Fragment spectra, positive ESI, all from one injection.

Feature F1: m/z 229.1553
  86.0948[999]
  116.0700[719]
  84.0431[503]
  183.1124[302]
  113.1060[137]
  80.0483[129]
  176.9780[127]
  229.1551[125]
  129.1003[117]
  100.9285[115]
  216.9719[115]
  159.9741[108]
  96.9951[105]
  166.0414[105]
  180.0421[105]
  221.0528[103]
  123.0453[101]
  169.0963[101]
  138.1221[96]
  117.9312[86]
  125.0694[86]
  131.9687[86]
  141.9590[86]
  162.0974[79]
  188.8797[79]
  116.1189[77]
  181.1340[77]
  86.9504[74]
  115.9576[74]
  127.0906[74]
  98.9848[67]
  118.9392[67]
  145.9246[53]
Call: Ion formula C11H21N2O3+; adduct and structure open. This scan alone may not settle the call. It comes off at 2.1 min.

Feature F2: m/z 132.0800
  117.0577[999] C8H7N+•
  115.0544[535] C9H7+ loss of NH3
  130.0637[433]
  105.0659[187]
  90.0480[163]
  90.9023[163]
  81.0290[154]
  93.0571[125] C6H7N+•
  78.9949[106]
  132.0818[86] C9H10N+ precursor
  78.0468[84]
  97.0058[81]
  103.0565[81]
  94.0650[73] C6H8N+ loss of C3H2
  90.9753[70]
  118.9201[68]
  90.9465[51]
  118.0619[44]
Call: Ion formula C9H10N+; adduct and structure open. This scan alone may not settle the call. Confidence 0.93. It comes off at 2.1 min.

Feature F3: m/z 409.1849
  188.0698[999] C11H10NO2+
  84.0795[360]
  129.1033[217]
  146.0575[128]
  110.0733[109]
  213.1270[92] C15H17O+ loss of C7H8N4O3
  185.9068[89]
  136.0909[85]
  145.0547[80]
  358.1844[77]
  86.0964[75] C5H12N+
  189.0742[75]
  297.0660[74]
  268.1391[72]
  116.0690[71]
  128.0344[71] C5H6NO3+
  213.0656[71] C12H9N2O2+ loss of C10H16N2O2
  333.1953[69]
  212.1118[68]
  138.0671[65]
  132.0785[63]
  154.0464[63]
  86.0598[62] C4H8NO+
  228.0527[62]
  324.1570[60]
  290.9410[59]
  141.9969[55]
  191.1490[55]
  226.1237[55] C15H16NO+ loss of C7H9N3O3
  238.1605[52]
  125.9913[51]
  130.0861[48] C6H12NO2+
  159.0912[48] C10H11N2+
  171.0788[46]
  303.1308[43]
  203.0985[42]
Call: Likely formula C22H24N4O4 ([M+H]+, ion C22H25N4O4+). This scan alone may not settle the call. Confidence 0.74. It comes off at 2.1 min.

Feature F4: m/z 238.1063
  132.0798[999] C9H10N+ loss of C3H6O4
  192.0998[391]
  105.0680[282]
  84.0802[247] C5H10N+ loss of C7H6O4
  130.0621[202]
  193.1049[181]
  133.0823[138]
  119.0727[128] C8H9N+•
  118.0641[104]
  115.0893[93]
  79.0522[91]
  213.0338[91]
  182.1017[86]
  236.1572[86]
  166.0587[79]
  193.1289[73]
  93.0579[72]
  151.0322[72]
  123.0770[69]
  172.1033[67]
  93.0437[65]
  115.0524[65]
  169.9057[65]
  231.1183[65]
  107.0478[63]
  140.1108[63]
  154.9305[63]
  175.0954[62]
  178.0782[62]
  112.0848[59]
  85.0277[58] C4H5O2+ loss of C8H11NO2
  152.1416[58]
  179.1195[56]
  223.8796[56]
  193.8906[52]
  78.0445[51]
Call: Tentatively 2-[(2-methoxyacetyl)amino]-3-phenylpropanoic acid, COCC(=O)NC(Cc1ccccc1)C(=O)O or a related isomer (C12H15NO4, [M+H]+). This scan alone may not settle the call. Confidence 0.50. It comes off at 2.2 min.
Chance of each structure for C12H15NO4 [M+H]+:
2-[(2-methoxyacetyl)amino]-3-phenylpropanoic acid, COCC(=O)NC(Cc1ccccc1)C(=O)O (0.30)
N-lactoyl-phenylalanine, CC(O)C(=O)NC(Cc1ccccc1)C(=O)O (0.04)
other (0.66)

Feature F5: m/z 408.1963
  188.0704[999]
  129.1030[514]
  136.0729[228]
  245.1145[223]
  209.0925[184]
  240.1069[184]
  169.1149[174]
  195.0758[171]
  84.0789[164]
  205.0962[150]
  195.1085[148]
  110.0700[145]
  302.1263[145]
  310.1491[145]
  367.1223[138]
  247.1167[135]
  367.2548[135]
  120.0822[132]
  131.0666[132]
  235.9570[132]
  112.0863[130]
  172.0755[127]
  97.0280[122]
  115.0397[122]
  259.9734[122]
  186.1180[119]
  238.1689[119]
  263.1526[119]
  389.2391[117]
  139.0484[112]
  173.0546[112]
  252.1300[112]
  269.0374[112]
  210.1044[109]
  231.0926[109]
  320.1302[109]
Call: Small ions: 173.0546 C6H9N2O4+, 129.1030 C6H13N2O+, 115.0397 C5H7O3+, 112.0863 C5H10N3+. No formula scored well. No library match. It comes off at 2.2 min.

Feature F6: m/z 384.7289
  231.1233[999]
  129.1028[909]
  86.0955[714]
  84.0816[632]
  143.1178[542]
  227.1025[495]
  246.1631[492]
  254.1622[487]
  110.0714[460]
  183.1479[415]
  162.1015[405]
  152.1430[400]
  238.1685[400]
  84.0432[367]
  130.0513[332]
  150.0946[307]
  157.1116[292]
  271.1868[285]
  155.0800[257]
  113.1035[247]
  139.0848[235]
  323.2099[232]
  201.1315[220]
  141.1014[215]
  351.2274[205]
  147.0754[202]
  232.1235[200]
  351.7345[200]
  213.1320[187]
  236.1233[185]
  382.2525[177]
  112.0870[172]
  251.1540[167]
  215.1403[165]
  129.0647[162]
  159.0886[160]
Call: Small ions: 152.1430 C10H18N+, 129.1028 C6H13N2O+, 86.0955 C5H12N+, 84.0816 C5H10N+. No formula scored well. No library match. It comes off at 2.2 min.

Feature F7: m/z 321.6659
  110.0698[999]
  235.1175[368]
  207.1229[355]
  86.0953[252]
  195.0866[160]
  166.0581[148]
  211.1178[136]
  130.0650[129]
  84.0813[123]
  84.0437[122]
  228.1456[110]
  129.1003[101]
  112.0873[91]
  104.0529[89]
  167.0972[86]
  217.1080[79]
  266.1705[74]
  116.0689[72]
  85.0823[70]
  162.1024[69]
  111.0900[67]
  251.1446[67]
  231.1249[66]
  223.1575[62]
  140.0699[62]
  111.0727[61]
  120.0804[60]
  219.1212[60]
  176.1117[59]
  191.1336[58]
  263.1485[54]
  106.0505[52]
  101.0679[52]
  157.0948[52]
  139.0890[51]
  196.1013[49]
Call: Small ions: 120.0804 C8H10N+, 106.0505 C3H8NO3+, 84.0813 C5H10N+, 84.0437 C4H6NO+. No formula scored well. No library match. It comes off at 2.2 min.

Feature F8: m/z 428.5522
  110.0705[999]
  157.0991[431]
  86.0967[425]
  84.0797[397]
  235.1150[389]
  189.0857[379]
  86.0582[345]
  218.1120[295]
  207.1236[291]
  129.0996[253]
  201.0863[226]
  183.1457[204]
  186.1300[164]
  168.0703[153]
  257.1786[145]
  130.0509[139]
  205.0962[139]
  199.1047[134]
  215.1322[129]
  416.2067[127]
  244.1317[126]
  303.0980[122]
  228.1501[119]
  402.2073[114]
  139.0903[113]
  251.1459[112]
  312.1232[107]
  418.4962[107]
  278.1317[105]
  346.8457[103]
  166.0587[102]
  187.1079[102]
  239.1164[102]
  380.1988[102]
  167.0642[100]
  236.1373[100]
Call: Small ions: 110.0705 C5H8N3+, 86.0967 C5H12N+. No formula scored well. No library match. It comes off at 2.2 min.

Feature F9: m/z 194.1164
  135.0434[999] C8H7O2+ loss of C3H9N
  107.0486[543] C7H7O+ loss of C4H9NO
  91.0546[156] C7H7+ loss of C4H9NO2
  108.0529[139]
  98.0591[117] C5H8NO+ loss of C6H8O
  106.0737[76]
  136.0454[75]
  194.1172[73] C11H16NO2+ precursor
  77.0381[70] C6H5+ loss of C5H11NO2
  96.0443[52] C5H6NO+ loss of C6H10O
  172.9583[50]
  105.0458[46]
  117.0577[44]
  121.0844[43]
  134.0938[42]
  122.0988[37]
  84.0425[36]
  79.0539[35]
  130.0631[34]
  137.0139[33]
  129.1000[29]
  175.1199[28]
  105.0683[27]
  103.0547[26]
  148.0768[26]
  131.0700[22]
  107.8581[21]
Call: Likely formula C11H15NO2 ([M+H]+, ion C11H16NO2+). Confidence 0.84. It comes off at 2.2 min.

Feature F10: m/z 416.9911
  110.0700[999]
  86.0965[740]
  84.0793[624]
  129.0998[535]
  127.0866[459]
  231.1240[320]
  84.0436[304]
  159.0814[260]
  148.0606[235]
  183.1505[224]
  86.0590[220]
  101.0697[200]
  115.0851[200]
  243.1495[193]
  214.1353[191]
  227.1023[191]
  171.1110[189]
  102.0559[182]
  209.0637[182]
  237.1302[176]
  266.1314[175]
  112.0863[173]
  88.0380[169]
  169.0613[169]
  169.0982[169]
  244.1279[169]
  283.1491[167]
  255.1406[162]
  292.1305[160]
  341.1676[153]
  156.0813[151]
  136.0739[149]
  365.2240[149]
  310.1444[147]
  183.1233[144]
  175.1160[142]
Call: Small ions: 156.0813 C11H10N+, 112.0863 C5H10N3+, 102.0559 C4H8NO2+, 86.0965 C5H12N+, 84.0436 C4H6NO+. No formula scored well. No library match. It comes off at 2.2 min.

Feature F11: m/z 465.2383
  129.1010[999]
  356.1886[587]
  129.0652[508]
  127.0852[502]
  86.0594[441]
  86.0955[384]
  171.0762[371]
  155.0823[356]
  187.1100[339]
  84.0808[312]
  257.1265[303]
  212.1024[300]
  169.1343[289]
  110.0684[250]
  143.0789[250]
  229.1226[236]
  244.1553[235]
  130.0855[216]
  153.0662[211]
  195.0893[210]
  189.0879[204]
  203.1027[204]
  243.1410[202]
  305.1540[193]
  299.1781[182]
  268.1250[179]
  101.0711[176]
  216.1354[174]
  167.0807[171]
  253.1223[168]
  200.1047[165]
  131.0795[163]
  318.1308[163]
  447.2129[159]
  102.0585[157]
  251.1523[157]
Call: Small ions: 171.0762 C7H11N2O3+, 169.1343 C9H17N2O+, 129.0652 C5H9N2O2+, 101.0711 C4H9N2O+, 86.0955 C5H12N+, 86.0594 C4H8NO+, 84.0808 C5H10N+. No formula scored well. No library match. It comes off at 2.2 min.

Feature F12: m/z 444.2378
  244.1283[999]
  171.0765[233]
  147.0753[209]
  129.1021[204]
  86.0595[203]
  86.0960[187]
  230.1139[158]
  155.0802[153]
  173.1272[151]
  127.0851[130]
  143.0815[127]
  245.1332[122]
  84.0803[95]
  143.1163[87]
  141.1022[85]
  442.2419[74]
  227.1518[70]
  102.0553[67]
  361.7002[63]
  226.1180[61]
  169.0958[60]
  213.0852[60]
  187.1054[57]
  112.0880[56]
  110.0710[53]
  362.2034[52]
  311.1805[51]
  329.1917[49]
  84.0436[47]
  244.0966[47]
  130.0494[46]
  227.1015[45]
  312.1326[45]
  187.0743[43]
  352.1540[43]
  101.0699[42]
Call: Small ions: 143.0815 C6H11N2O2+, 110.0710 C5H8N3+, 102.0553 C4H8NO2+, 86.0960 C5H12N+, 86.0595 C4H8NO+, 84.0803 C5H10N+. No formula scored well. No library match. It comes off at 2.2 min.

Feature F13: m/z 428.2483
  244.1288[999] C10H18N3O4+ loss of C9H16N2O2
  171.0755[689] C7H11N2O3+
  86.0594[565] C4H8NO+
  147.0760[553] C5H11N2O3+
  143.0817[426] C6H11N2O2+
  86.0958[379] C5H12N+
  255.1450[217] C11H19N4O3+ loss of C8H15NO3
  110.0698[212]
  425.2170[201]
  129.1015[200] C6H13N2O+
  155.0819[198] C7H11N2O2+
  130.0495[165] C5H8NO3+
  312.1674[127] C13H22N5O4+ loss of C6H12O2
  84.0795[124]
  260.1251[112]
  101.0697[110]
  127.0866[107] C6H11N2O+
  227.1038[103] C10H15N2O4+
  245.1314[97]
  329.1920[92]
  157.1326[92] C8H17N2O+
  143.1175[90] C7H15N2O+
  175.1188[84] C6H15N4O2+
  212.1410[78]
  115.0868[75] C5H11N2O+
  140.0800[67]
  284.1593[67] C13H22N3O4+ loss of C6H12N2O2
  188.1059[65]
  136.0761[64] C8H10NO+
  84.0440[64] C4H6NO+
  116.0710[61] C5H10NO2+
  426.2158[60]
  145.0958[58]
  156.0786[55]
  213.1235[54] C10H17N2O3+
  172.0799[54]
Call: Likely formula C19H33N5O6 ([M+H]+, ion C19H34N5O6+). This scan alone may not settle the call. Confidence 0.88. It comes off at 2.3 min.
Chance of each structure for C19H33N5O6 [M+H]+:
CCC(C)C(NC(=O)C(C)N)C(=O)N1CCCC1C(=O)NC(CCC(N)=O)C(=O)O (in silico) (0.11)
CC(C)CC(NC(=O)C(C)N)C(=O)N1CCCC1C(=O)NC(CCC(N)=O)C(=O)O (in silico) (0.07)
other (0.82)

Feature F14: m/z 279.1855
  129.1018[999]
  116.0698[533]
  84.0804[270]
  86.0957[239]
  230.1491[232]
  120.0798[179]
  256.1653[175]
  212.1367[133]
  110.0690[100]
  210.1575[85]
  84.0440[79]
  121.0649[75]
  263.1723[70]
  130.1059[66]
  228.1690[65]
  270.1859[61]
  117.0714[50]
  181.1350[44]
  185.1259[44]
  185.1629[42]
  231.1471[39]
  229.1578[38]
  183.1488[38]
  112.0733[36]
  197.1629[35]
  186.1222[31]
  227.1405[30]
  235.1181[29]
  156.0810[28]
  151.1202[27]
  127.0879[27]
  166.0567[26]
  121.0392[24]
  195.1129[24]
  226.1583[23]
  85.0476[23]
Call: Small ions: 120.0798 C8H10N+, 116.0698 C5H10NO2+, 86.0957 C5H12N+, 84.0804 C5H10N+. No formula scored well. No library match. It comes off at 2.3 min.

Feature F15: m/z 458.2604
  189.0863[999] C7H13N2O4+
  86.0961[613] C5H12N+
  173.0922[490] C7H13N2O3+
  86.0595[444] C4H8NO+
  245.1130[414] C10H17N2O5+
  116.0707[375] C5H10NO2+
  286.1392[357] C12H20N3O5+ loss of C8H16N2O2
  84.0801[275] C5H10N+
  171.0760[252] C7H11N2O3+
  129.1013[247]
  127.0858[200] C6H11N2O+
  110.0706[177] C5H8N3+
  143.0811[164] C6H11N2O2+
  157.0957[156]
  190.0883[154]
  143.1158[134]
  155.0830[127]
  136.0757[115] C8H10NO+
  229.1535[101]
  174.0964[78]
  287.1437[69]
  156.0773[67] C6H10N3O2+
  229.1190[62] C10H17N2O4+
  185.1663[60]
  115.0855[59]
  120.0813[51] C8H10N+
  191.0917[51]
  87.0954[51]
  130.0503[50] C5H8NO3+
  341.1800[45] C15H25N4O5+ loss of C5H11NO2
  198.1223[43]
  215.1402[43] C10H19N2O3+
  202.0829[41] C7H12N3O4+
  410.1799[41]
  84.0440[41] C4H6NO+
  145.1015[41] C11H13+
Call: Likely formula C20H35N5O7 ([M+H]+, ion C20H36N5O7+). This scan alone may not settle the call. Confidence 0.86. It comes off at 2.3 min.

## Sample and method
Sample origin: Cutibacterium acnes
Instrument: maXis
Run details: time: 72 h anaerobic incubation; method: polar C18 reverse phase, positive ESI, maXis Q-ToF; material: bacterial culture; extract: methanol; strain: Propionibacterium acnes HL059PA1; medium: fecal culture medium with bile salts
Study: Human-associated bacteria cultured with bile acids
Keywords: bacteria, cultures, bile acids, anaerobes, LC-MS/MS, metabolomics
